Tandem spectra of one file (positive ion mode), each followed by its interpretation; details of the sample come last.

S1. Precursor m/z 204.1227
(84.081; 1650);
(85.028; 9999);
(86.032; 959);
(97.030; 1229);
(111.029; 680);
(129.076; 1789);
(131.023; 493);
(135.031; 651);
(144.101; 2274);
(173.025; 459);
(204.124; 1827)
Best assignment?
[M]+ of C9H18NO4; best candidate, uncertain: Acetylcarnitine, CC(=O)OC(CC(=O)O)C[N+](C)(C)C. This scan alone may not settle the call. Elutes at 19 s.
Ranked candidates for C9H18NO4 [M]+: 0.54 Acetylcarnitine, CC(=O)OC(CC(=O)O)C[N+](C)(C)C; 0.46 none of these

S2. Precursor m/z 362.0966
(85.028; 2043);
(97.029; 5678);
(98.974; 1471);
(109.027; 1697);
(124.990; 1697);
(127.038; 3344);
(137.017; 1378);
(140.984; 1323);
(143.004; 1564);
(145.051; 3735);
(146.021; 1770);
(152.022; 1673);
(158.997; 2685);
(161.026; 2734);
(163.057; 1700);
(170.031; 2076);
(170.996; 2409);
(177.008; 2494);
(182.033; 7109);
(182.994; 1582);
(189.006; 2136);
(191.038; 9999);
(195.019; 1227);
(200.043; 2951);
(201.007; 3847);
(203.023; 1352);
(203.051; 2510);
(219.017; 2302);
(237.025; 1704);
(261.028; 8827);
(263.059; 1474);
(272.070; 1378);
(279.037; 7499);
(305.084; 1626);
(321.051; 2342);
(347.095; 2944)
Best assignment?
Neutral losses: C6H10O5 to 200.043, C6H12O6 to 182.033. Fragments with one fitting formula: 85.028 C4H5O2+. Elutes at 22 s.

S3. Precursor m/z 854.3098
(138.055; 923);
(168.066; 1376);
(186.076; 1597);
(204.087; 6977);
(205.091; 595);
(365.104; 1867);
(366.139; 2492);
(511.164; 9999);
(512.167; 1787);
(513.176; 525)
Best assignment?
[M+H]+ of C32H55NO25; probably Glycan LNFP I, CC(=O)NC1C(OC2C(O)C(CO)OC(OC3C(CO)OC(O)C(O)C3O)C2O)OC(CO)C(O)C1OC1OC(CO)C(O)C(O)C1OC1OC(C)C(O)C(O)C1O or a near isomer. This scan alone may not settle the call. Elutes at 27 s.
Ranked candidates for C32H55NO25 [M+H]+: 0.04 CC(=O)NC1C(OC2C(CO)OC(OC3C(CO)OC(O)C(O)C3O)C(O)C2O)OC(CO)C(OC2OC(CO)C(O)C(O)C2O)C1OC1OC(C)C(O)C(O)C1O; 0.04 Glycan LNFP III, CC(=O)NC1C(OC2C(O)C(CO)OC(OC3C(CO)OC(O)C(O)C3O)C2O)OC(CO)C(OC2OC(CO)C(O)C(O)C2O)C1OC1OC(C)C(O)C(O)C1O; 0.04 Glycan LNFP I, CC(=O)NC1C(OC2C(O)C(CO)OC(OC3C(CO)OC(O)C(O)C3O)C2O)OC(CO)C(O)C1OC1OC(CO)C(O)C(O)C1OC1OC(C)C(O)C(O)C1O; 0.04 Lacto-N-fucopentaose-2, CC(=O)NC1C(OC2C(O)C(CO)OC(OC(C(O)CO)C(O)C(O)C=O)C2O)OC(CO)C(OC2OC(C)C(O)C(O)C2O)C1OC1OC(CO)C(O)C(O)C1O; 0.03 CC(=O)NC1C(OC2C(O)C(CO)OC(OC3C(CO)OC(O)C(O)C3O)C2O)OC(CO)C(OC2OC(C)C(O)C(O)C2O)C1OC1OC(CO)C(O)C(O)C1O; 0.81 none of these

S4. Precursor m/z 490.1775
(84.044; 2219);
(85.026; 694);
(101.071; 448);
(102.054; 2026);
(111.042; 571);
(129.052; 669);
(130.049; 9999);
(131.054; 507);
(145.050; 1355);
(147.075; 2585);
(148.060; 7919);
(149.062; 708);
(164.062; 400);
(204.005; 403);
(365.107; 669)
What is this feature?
Likely magnesium adduct ion: MgC17H30N4O11+. Elutes at 27 s.

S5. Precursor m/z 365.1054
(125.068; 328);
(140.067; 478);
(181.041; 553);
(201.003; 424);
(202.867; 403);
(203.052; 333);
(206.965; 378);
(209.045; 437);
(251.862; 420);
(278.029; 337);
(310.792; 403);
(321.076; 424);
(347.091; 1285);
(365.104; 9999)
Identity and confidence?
Composition C12H22NaO11+; not identified further. This scan alone may not settle the call. Elutes at 48 s.

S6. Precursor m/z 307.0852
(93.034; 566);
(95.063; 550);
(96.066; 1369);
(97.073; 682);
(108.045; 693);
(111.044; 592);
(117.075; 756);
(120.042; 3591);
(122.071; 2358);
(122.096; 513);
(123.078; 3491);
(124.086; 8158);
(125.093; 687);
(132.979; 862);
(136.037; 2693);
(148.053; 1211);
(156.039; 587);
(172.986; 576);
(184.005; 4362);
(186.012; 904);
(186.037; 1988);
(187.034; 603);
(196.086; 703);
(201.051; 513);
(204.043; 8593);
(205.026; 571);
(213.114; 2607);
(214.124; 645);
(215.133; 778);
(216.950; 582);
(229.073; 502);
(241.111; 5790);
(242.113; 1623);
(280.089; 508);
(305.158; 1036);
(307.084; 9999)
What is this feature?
Fragments: 213.114 C12H13N4+, 184.005 C7H6NO3S+, 124.086 C6H10N3+, 122.071 C6H8N3+. [M+H]+ of C13H14N4O3S; best candidate, uncertain: Cc1cc(C)nc(NS(=O)(=O)c2ccc(NC=O)cc2)n1. Elutes at 157 s.
Ranked candidates for C13H14N4O3S [M+H]+: 0.70 Cc1cc(C)nc(NS(=O)(=O)c2ccc(NC=O)cc2)n1; 0.30 none of these

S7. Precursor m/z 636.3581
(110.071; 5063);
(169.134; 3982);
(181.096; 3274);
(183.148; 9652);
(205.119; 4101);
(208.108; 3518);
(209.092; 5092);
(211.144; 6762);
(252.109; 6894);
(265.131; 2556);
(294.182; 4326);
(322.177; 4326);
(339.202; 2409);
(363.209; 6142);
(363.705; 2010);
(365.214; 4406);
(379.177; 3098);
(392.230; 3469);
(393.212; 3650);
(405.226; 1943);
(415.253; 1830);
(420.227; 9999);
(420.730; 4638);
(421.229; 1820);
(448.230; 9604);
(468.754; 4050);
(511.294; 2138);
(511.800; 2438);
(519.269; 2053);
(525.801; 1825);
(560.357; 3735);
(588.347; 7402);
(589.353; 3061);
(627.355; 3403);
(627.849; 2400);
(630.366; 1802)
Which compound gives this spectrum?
Fragments with one fitting formula: 169.134 C9H17N2O+, 110.071 C5H8N3+. Often a marker: 110.071 (histidine immonium); isomers are possible. Elutes at 205 s.

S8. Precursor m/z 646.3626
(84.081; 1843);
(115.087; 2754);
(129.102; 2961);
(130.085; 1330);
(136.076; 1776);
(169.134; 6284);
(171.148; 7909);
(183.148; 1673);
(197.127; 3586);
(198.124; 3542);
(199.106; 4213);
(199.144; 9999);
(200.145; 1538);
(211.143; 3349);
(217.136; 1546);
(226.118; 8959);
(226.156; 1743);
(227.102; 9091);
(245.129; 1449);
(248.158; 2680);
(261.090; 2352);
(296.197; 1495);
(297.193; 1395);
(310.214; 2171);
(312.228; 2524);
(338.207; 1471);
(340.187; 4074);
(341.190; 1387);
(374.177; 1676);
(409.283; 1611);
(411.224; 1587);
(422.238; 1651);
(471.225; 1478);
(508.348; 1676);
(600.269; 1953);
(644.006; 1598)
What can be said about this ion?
Fragments with one fitting formula: 136.076 C8H10NO+, 129.102 C6H13N2O+, 115.087 C5H11N2O+, 84.081 C5H10N+. Often a marker: 136.076 (tyrosine immonium), 84.081 (lysine or pipecolate immonium); isomers are possible. Elutes at 220 s.

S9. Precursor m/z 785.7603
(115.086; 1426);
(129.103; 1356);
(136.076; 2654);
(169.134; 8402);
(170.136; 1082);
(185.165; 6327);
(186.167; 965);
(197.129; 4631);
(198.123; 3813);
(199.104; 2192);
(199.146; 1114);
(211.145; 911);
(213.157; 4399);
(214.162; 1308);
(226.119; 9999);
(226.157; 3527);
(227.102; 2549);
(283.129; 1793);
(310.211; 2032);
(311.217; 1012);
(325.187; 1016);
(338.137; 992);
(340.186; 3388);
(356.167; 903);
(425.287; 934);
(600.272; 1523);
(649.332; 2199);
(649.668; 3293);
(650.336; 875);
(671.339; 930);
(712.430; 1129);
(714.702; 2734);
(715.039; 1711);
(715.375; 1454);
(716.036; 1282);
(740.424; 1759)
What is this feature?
Fragments with one fitting formula: 169.134 C9H17N2O+, 136.076 C8H10NO+, 115.086 C5H11N2O+. Often a marker: 136.076 (tyrosine immonium); isomers are possible. Elutes at 221 s.

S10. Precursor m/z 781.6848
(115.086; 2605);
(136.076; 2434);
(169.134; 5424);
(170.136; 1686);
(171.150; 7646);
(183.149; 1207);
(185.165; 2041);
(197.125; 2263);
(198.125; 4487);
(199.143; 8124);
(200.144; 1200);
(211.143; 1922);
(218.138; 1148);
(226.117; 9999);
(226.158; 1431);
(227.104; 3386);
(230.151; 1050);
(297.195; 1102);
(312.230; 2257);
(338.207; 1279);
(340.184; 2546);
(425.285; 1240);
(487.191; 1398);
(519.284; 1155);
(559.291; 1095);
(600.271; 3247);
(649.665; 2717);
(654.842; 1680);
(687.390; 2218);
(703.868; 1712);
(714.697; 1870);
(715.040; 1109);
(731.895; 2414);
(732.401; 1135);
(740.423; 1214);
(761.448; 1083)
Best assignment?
Fragments with one fitting formula: 169.134 C9H17N2O+, 136.076 C8H10NO+, 115.086 C5H11N2O+. Often a marker: 136.076 (tyrosine immonium); isomers are possible. Elutes at 222 s.

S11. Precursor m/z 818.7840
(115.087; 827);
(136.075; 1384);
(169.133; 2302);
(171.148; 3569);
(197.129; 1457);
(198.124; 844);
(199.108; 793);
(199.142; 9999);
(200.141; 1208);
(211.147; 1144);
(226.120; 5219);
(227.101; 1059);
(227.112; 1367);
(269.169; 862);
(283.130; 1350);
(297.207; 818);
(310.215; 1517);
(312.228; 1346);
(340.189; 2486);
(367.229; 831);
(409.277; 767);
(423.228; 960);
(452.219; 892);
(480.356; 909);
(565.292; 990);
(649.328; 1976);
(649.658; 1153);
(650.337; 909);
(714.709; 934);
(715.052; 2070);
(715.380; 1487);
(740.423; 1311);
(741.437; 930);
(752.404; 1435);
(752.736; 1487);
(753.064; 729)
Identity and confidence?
Fragments with one fitting formula: 169.133 C9H17N2O+, 115.087 C5H11N2O+. Elutes at 228 s.

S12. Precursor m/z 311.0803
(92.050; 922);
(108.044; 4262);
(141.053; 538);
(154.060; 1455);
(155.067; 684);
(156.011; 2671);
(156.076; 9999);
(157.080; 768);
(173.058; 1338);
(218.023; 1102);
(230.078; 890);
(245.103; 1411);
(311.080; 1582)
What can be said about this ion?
[M+H]+ of C12H14N4O4S, probably Sulfadimethoxine, COc1cc(NS(=O)(=O)c2ccc(N)cc2)nc(OC)n1. Class: Benzene and substituted derivatives. Elutes at 231 s.
Ranked candidates for C12H14N4O4S [M+H]+: 0.79 Sulfadimethoxine, COc1cc(NS(=O)(=O)c2ccc(N)cc2)nc(OC)n1; 0.09 sulphamoprine, COc1cc(OC)nc(NS(=O)(=O)c2ccc(N)cc2)n1; 0.05 Sulfadoxine, COc1ncnc(NS(=O)(=O)c2ccc(N)cc2)c1OC; 0.07 none of these

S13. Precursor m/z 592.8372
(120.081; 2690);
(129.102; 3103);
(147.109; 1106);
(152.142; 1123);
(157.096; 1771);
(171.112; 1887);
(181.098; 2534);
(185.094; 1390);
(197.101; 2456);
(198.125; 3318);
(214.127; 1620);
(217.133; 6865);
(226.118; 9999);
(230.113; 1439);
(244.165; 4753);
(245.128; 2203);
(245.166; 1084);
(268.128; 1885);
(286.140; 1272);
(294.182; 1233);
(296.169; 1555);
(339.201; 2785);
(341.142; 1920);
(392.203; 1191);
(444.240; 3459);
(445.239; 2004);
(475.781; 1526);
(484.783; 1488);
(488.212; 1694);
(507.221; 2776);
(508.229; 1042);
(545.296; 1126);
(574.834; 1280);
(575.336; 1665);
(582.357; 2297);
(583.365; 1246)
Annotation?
Fragments with one fitting formula: 120.081 C8H10N+. Often a marker: 120.081 (phenylalanine immonium); isomers are possible. Elutes at 240 s.

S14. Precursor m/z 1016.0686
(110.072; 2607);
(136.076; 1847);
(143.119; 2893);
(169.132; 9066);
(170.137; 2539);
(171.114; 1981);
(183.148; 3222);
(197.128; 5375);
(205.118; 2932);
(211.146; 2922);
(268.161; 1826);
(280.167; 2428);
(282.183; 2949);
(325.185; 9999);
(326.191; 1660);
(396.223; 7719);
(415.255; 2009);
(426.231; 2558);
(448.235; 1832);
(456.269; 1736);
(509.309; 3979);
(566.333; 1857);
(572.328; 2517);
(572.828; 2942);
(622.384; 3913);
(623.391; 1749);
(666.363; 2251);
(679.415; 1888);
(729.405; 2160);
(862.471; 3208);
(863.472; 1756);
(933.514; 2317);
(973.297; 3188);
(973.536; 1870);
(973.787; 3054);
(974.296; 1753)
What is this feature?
Fragments with one fitting formula: 143.119 C7H15N2O+, 136.076 C8H10NO+. Often a marker: 136.076 (tyrosine immonium); isomers are possible. Elutes at 274 s.

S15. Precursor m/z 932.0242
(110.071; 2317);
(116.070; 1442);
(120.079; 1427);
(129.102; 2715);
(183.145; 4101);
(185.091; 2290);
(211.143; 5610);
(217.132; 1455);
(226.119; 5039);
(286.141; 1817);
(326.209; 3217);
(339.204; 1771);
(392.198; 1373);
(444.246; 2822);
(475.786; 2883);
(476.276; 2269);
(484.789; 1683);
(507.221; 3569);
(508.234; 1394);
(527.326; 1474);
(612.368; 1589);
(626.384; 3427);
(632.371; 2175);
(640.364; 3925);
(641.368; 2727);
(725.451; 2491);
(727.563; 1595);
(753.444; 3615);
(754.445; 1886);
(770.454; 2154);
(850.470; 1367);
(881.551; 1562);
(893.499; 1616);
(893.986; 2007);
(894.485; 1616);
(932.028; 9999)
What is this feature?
Fragments with one fitting formula: 116.070 C5H10NO2+, 110.071 C5H8N3+. Often a marker: 110.071 (histidine immonium); isomers are possible. Elutes at 278 s.

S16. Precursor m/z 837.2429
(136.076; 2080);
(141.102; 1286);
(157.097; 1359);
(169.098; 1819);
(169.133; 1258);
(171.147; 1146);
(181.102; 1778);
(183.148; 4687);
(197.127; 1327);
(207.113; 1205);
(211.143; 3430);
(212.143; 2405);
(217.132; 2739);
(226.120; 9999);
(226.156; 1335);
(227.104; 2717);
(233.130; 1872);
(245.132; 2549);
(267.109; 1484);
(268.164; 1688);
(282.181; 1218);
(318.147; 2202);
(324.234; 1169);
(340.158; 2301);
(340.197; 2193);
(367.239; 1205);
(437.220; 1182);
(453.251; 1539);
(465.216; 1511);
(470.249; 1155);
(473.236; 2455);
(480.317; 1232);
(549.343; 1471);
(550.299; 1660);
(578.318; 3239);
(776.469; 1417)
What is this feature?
Fragments with one fitting formula: 157.097 C7H13N2O2+, 136.076 C8H10NO+. Often a marker: 136.076 (tyrosine immonium); isomers are possible. Elutes at 284 s.

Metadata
Species: Homo sapiens
Acquired on: maXis
Material: breast milk
Extract: methanol-water (4:1)
Method: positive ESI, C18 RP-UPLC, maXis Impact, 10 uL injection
Clinical group: healthy
